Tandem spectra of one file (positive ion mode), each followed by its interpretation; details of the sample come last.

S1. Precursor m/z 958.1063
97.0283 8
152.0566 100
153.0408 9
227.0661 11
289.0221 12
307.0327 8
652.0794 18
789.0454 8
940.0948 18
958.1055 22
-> Fragment formulas: 940.0948 C28H33N9O22P3+, 289.0221 C9H10N2O7P+, 152.0566 C5H6N5O+. C28H35N9O23P3+; most likely C28H35N9O23P3 as [M]+. No structure assigned. (p = 0.79). It comes off at 1167 s.

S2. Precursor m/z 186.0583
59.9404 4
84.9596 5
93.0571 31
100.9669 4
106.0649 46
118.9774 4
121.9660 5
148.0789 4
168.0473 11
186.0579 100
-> C8H12NO2S+; most likely C8H11NO2S as [M+H]+. No structure assigned. Likely class: Pyridines and derivatives. A better scan would help confirm this. (p = 0.86). It comes off at 1167 s.

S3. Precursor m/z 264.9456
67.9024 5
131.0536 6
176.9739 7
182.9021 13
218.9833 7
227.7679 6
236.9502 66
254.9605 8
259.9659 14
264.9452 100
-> Likely inorganic or metal-containing ion. (p = 0.80). It comes off at 1168 s.

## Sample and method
Organism or sample type: Escherichia coli
MS platform: Orbitrap Fusion Lumos
Preparation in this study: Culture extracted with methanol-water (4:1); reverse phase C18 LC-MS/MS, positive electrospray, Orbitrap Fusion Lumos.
Study design: Escherichia coli BL21(DE3) expressing a Bifidobacterium bile salt hydrolase is grown overnight with bile acids. Two sets were tested: unconjugated cholic and deoxycholic acid (CD) and conjugated taurocholic and glycocholic acid (TG). Untreated cultures and medium-only controls are included.
Sample: treatment: cholic acid and deoxycholic acid; material: bacterial culture; method: C18 reverse phase, positive ESI, Orbitrap Fusion Lumos; extract: methanol-water (4:1); bile acid set: unconjugated (CD); genotype: expressing Bifidobacterium bile salt hydrolase; strain: BL21(DE3)
Data set: Bile salt hydrolase (BSH) recombinant Escherichia coli treated with Cholic acid / Deoxycholic acid, and Taurocholic acid / Glyocholic acid
Tags: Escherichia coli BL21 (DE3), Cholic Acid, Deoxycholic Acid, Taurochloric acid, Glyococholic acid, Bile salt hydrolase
